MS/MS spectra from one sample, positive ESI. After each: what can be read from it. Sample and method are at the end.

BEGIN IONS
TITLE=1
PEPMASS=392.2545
72.081 5 C4H10N+
86.096 100 C5H12N+
120.081 13 C8H10N+
199.180 41 C11H23N2O+
227.175 49 C12H23N2O2+
279.171 7 C15H23N2O3+
END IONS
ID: Tentatively Leu-Leu-Phe, CC(C)CC(N)C(=O)NC(CC(C)C)C(=O)NC(Cc1ccccc1)C(=O)O or a related isomer (C21H33N3O4, [M+H]+). Class: Polypeptides. Elutes at 6.5 min.
Candidates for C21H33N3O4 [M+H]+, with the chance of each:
- 0.21 Leu-Leu-Phe, CC(C)CC(N)C(=O)NC(CC(C)C)C(=O)NC(Cc1ccccc1)C(=O)O
- 0.05 Ile-Leu-Phe, CCC(C)C(N)C(=O)NC(CC(C)C)C(=O)NC(Cc1ccccc1)C(=O)O
- 0.05 Leu-Ile-Phe, CCC(C)C(NC(=O)C(N)CC(C)C)C(=O)NC(Cc1ccccc1)C(=O)O
- 0.04 Ile-Ile-Phe, CCC(C)C(N)C(=O)NC(C(=O)NC(Cc1ccccc1)C(=O)O)C(C)CC
- 0.65 none of these

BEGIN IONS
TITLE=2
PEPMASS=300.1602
70.066 5 C4H8N+
86.097 18 C5H12N+
116.070 20 C5H10NO2+
212.107 24 C14H14NO+ (loss of C4H8O2)
300.160 100 precursor
END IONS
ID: Ion formula probably C18H22NO3+. Elutes at 6.8 min.
Candidates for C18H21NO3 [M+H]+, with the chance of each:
- 0.27 CN(C)CCCOc1ccc(C(=O)c2ccccc2)c(O)c1
- 0.73 none of these

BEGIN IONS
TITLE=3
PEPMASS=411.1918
70.064 4 C4H8N+
82.065 23 C5H8N+
110.071 34
120.081 6 C8H10N+
172.112 100 C12H14N+
218.118 54 C13H16NO2+
275.139 11 C15H19N2O3+
411.191 69 precursor
END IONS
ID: Ion C23H27N2O5+, likely [M+H]+ of C23H26N2O5; structure open. Class: Carboxylic acids and derivatives. Elutes at 7.2 min.

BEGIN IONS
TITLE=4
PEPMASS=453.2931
110.072 10
120.081 4 C8H10N+
130.086 4 C6H12NO2+
238.141 100 C11H21NNaO3+
END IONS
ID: Ion formula probably C22H42N2NaO6+. Another ion of the same compound would help confirm this. Elutes at 7.3 min.

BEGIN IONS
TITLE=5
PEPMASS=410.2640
70.065 5 C4H8N+
86.096 14 C5H12N+
110.071 76 C5H8N3+
156.077 24 C6H10N3O2+
410.264 100 precursor
END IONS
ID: Ion formula probably C21H36N3O5+. Class: Carboxylic acids and derivatives. Elutes at 7.6 min.
Candidates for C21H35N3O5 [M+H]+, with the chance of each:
- 0.11 O=C(O)CCCCCCCCCCCCCC(=O)NC(Cc1cnc[nH]1)C(=O)O (in silico)
- 0.89 none of these

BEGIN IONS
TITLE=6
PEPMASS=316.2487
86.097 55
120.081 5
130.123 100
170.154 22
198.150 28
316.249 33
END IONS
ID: Candidate ion formulas, none certain: C17H34NO4+ 0.86. Under C17H34NO4+: assigned ions: 198.150 C11H20NO2+, 170.154 C10H20NO+, 130.123 C7H16NO+, 120.081 C8H10N+, 86.097 C5H12N+. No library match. Elutes at 7.9 min.

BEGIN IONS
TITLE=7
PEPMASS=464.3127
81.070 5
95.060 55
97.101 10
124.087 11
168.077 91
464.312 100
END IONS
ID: Low-mass fragments fit 97.101 C7H13+, 95.060 C5H7N2+, 81.070 C6H9+. Candidate ion formulas, none certain: C25H42N3O5+ 0.27. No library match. Elutes at 8.8 min.

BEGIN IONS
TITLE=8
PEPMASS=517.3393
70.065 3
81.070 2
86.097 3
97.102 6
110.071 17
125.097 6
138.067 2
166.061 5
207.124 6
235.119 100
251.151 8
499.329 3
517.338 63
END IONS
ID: Low-mass fragments fit 125.097 C8H13O+, 97.102 C7H13+. Candidate ion formulas, none certain: C28H45N4O5+ 0.24. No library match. Elutes at 9.0 min.

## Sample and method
Organism: Pseudoalteromonas
MS platform: impact II
Medium: agar
Extract: Wet
Strain: Of5-H5
Title: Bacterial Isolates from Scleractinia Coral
